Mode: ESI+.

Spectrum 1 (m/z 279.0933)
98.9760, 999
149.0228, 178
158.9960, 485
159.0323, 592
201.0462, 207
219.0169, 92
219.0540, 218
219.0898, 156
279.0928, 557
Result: Composition C18H16OP+; not identified further. Some main peaks are unassigned, so the spectrum may be mixed. RT 18.4 min.

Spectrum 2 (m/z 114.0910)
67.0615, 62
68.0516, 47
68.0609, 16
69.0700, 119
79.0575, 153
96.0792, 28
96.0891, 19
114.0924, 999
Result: Composition C6H12NO+; not identified further. RT 18.4 min.

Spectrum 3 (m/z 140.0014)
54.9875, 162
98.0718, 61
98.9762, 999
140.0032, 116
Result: Reads as inorganic or metal-containing ion. (p = 0.80). RT 18.4 min.

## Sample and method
Sample origin: Homo sapiens
Treatment: rest
Material: plasma
Method: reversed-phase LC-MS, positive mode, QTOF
Clinical group: scleroderma, low risk of PAH
Project: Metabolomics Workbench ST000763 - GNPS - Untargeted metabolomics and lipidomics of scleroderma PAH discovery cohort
